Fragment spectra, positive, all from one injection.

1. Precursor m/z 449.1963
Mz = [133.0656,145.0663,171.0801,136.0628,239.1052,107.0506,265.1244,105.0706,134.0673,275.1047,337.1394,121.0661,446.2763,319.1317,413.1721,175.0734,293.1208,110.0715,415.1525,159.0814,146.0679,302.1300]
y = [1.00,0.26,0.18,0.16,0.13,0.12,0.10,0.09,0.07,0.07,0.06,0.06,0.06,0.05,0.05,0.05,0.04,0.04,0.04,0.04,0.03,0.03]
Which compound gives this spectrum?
Ion C27H29O6+, likely [M+H]+ of C27H28O6; structure open. Observed at 4.4 min.
Peaks:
  415.1525 C26H23O5+ loss of CH6O
  319.1317 C21H19O3+
  293.1208 C19H17O3+
  265.1244 C18H17O2+
  171.0801 C12H11O+
  145.0663 C10H9O+
  133.0656 C9H9O+
  121.0661 C8H9O+
  107.0506 C7H7O+
  105.0706 C8H9+

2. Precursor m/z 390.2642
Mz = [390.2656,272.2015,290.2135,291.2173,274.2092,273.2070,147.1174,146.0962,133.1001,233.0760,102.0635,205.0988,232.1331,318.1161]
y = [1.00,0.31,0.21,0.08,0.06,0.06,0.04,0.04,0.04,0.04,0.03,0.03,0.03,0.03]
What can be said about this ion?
Ion C23H36NO4+, likely [M+H]+ of C23H35NO4; structure open. Observed at 4.5 min.
Peaks:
  390.2656 precursor
  290.2135 C18H28NO2+
  272.2015 C18H26NO+
  232.1331 C14H18NO2+
  147.1174 C11H15+
  146.0962 C10H12N+

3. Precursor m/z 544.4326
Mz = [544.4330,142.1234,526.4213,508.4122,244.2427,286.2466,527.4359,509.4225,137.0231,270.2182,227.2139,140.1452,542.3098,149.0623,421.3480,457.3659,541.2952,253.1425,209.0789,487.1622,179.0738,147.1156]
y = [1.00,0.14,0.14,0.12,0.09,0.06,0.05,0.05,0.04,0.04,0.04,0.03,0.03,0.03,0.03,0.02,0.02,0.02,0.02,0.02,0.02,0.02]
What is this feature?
Neutral losses: H2O to 526.4213, 2 H2O to 508.4122. Tentative formulas, best first: C29H58N3O6+ (score 0.60, explains 80%). Top candidate: [M+H]+ of C29H57N3O6. Under C29H58N3O6+: fragment formulas: 526.4213 C29H56N3O5+, 508.4122 C29H54N3O4+, 457.3659 C25H49N2O5+, 270.2182 C14H28N3O2+, 244.2427 C13H30N3O+, 227.2139 C13H27N2O+, 209.0789 C6H13N2O6+, 149.0623 C9H9O2+, 147.1156 C6H15N2O2+, 142.1234 C8H16NO+, 140.1452 C9H18N+, 137.0231 C7H5O3+. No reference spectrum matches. Observed at 4.3 min.

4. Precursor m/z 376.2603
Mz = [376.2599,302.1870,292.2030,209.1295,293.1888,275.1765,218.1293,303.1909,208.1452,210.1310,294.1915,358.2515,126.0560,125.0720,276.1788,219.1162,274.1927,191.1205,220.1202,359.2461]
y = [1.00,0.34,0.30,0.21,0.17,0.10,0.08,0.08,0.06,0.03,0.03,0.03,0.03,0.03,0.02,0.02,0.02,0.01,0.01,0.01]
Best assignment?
Likely CC(C)(C)C(=O)Nc1cc(NC(=O)C(C)(C)C)cc(NC(=O)C(C)(C)C)c1 (C21H33N3O3, [M+H]+). Observed at 5.5 min.
Peaks:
  376.2599 precursor
  358.2515 C21H32N3O2+ loss of H2O
  302.1870 C17H24N3O2+ loss of C4H10O
  292.2030 C16H26N3O2+ loss of C5H8O
  275.1765 C16H23N2O2+
  274.1927 C16H24N3O+
  219.1162 C12H15N2O2+
  218.1293 C12H16N3O+
  209.1295 C11H17N2O2+
  208.1452 C11H18N3O+
  126.0560 C6H8NO2+
  125.0720 C6H9N2O+
Possible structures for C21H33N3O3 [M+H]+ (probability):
  CC(C)(C)C(=O)Nc1cc(NC(=O)C(C)(C)C)cc(NC(=O)C(C)(C)C)c1, p=0.71
  something else, p=0.29

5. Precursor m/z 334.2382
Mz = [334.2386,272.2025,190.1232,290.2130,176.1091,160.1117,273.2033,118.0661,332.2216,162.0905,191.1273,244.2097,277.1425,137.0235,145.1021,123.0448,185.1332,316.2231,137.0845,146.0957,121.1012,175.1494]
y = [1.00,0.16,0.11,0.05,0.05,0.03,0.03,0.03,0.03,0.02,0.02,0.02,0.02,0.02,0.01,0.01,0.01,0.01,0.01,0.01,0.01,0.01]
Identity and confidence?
Ion C20H32NO3+, likely [M+H]+ of C20H31NO3; structure open. Observed at 4.3 min.
Peaks:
  334.2386 precursor
  290.2130 C18H28NO2+ loss of C2H4O
  272.2025 C18H26NO+ loss of C2H6O2
  244.2097 C17H26N+ loss of C3H6O3
  190.1232 C12H16NO+
  185.1332 C14H17+
  176.1091 C11H14NO+
  175.1494 C13H19+
  160.1117 C11H14N+
  146.0957 C10H12N+
  145.1021 C11H13+
  137.0235 C7H5O3+
  121.1012 C9H13+
  118.0661 C8H8N+

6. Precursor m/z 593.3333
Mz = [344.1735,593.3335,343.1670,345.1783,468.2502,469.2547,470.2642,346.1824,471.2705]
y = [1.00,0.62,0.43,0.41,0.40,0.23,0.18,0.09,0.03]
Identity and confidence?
Ion C33H45N4O6+, likely [M+H]+ of C33H44N4O6; structure open. Observed at 4.2 min.
Peaks:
  593.3335 precursor
  470.2642 C26H36N3O5+
  469.2547 C30H33N2O3+
  468.2502 C26H34N3O5+
Possible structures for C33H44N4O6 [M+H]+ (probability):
  CCC1=C(C)C(=O)NC1CC1=NC(=Cc2[nH]c(CC3NC(=O)C(CC)C3C)c(C)c2CCC(=O)O)C(CCC(=O)O)=C1C (in silico), p=0.12
  CCC=C(C)C(Cc1[nH]c(C=C2N=C(CC3NC(=O)C(C)=C3CC)C(C)=C2CCC(=O)O)c(CCC(=O)O)c1C)NC=O, p=0.04
  something else, p=0.84

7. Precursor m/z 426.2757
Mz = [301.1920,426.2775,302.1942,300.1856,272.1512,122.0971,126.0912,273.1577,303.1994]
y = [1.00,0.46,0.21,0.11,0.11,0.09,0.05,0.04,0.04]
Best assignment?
Ion formula probably C25H36N3O3+. Observed at 4.4 min.
Peaks:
  426.2775 precursor
  301.1920 C18H25N2O2+
  126.0912 C7H12NO+
  122.0971 C8H12N+

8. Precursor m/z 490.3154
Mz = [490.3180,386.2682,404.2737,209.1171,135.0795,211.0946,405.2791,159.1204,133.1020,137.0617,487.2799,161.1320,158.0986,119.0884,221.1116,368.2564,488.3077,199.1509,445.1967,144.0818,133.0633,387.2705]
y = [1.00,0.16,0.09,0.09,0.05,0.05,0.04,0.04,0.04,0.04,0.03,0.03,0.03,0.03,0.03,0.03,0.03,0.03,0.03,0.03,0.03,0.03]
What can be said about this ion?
Ion formula probably C28H44NO6+. This scan alone may not settle the call. Observed at 4.8 min.
Peaks:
  490.3180 precursor
  209.1171 C12H17O3+
  199.1509 C15H19+
  161.1320 C12H17+
  158.0986 C11H12N+
  144.0818 C10H10N+
  137.0617 C8H9O2+
  133.1020 C10H13+

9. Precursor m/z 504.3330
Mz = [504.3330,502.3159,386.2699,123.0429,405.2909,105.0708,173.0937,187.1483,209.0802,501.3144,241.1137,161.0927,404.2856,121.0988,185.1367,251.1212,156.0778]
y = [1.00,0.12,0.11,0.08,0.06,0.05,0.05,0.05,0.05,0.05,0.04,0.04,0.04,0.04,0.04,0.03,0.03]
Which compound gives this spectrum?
Ion formula probably C29H46NO6+. This scan alone may not settle the call. Observed at 4.9 min.

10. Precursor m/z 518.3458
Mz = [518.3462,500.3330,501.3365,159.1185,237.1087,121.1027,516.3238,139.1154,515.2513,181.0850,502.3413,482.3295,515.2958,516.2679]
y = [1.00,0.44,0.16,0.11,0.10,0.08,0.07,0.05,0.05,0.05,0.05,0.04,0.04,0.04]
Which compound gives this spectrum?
Ion formula probably C30H48NO6+. This scan alone may not settle the call. Observed at 5.2 min.

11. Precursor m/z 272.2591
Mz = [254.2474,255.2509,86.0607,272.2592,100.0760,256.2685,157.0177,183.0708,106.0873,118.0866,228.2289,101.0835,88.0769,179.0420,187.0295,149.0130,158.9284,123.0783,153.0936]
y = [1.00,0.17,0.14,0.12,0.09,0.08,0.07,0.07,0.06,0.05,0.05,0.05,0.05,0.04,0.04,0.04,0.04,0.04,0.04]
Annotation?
Tentative formulas, best first: C16H34NO2+ (score 0.84, explains 49%). Top candidate: [M+H]+ of C16H33NO2. Under C16H34NO2+: main product ions: 254.2474 C16H32NO+, 118.0866 C5H12NO2+, 106.0873 C4H12NO2+, 100.0760 C5H10NO+, 88.0769 C4H10NO+, 86.0607 C4H8NO+. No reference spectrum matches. Observed at 5.4 min.

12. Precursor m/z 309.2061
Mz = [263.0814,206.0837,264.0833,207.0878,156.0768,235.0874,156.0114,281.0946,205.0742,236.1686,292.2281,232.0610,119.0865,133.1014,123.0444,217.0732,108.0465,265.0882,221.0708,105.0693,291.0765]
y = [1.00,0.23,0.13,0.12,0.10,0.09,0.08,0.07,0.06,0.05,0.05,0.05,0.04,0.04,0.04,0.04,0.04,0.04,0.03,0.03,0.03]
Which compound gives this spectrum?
Ion formula probably C18H29O4+. This scan alone may not settle the call. Some main peaks are unassigned, so the spectrum may be mixed. Observed at 4.1 min.

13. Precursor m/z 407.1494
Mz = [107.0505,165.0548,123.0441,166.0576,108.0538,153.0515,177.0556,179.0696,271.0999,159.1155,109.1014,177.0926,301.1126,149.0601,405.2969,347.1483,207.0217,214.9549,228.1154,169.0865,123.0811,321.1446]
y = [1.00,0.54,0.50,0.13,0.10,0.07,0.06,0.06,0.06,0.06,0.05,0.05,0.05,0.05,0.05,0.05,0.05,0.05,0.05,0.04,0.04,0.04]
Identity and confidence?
Ion C24H23O6+, likely [M+H]+ of C24H22O6; structure open. Observed at 5.1 min.
Peaks:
  271.0999 C16H15O4+
  179.0696 C10H11O3+
  177.0926 C11H13O2+
  177.0556 C10H9O3+
  169.0865 C9H13O3+
  165.0548 C9H9O3+
  149.0601 C9H9O2+
  123.0811 C8H11O+
  109.1014 C8H13+
  107.0505 C7H7O+

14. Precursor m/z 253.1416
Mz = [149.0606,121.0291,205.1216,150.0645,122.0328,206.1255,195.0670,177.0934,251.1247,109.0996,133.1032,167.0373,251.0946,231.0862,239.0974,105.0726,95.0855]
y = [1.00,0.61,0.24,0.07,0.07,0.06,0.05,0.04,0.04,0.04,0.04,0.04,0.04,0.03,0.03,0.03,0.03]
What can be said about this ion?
Composition C12H22NaO4+; not identified further. This ion alone may not settle the call. Observed at 4.8 min.

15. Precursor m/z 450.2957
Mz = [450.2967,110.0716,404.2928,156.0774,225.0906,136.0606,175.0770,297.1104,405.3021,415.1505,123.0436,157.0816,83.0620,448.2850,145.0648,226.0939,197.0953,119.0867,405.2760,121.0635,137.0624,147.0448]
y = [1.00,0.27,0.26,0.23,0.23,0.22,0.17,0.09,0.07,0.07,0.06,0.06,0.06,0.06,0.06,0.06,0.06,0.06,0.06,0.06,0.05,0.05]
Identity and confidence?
Ion formula probably C24H40N3O5+. This scan alone may not settle the call. Observed at 4.2 min.
Peaks:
  450.2967 precursor
  405.2760 C23H37N2O4+ loss of CH3NO
  404.2928 C23H38N3O3+ loss of CH2O2
  175.0770 C11H11O2+
  156.0774 C6H10N3O2+
  147.0448 C9H7O2+
  145.0648 C10H9O+
  136.0606 C4H10NO4+
  119.0867 C9H11+
  110.0716 C5H8N3+
  83.0620 C4H7N2+

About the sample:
Species: Ceratotherium simum simum
MS platform: maXis
Preparation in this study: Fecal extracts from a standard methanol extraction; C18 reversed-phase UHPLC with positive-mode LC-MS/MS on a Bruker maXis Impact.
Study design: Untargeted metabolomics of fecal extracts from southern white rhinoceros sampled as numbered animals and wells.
Sample: extract: methanol; material: feces; method: C18 RP-UHPLC, positive mode, Bruker maXis Impact
Title: SD Zoo - TheWilds - Maxis
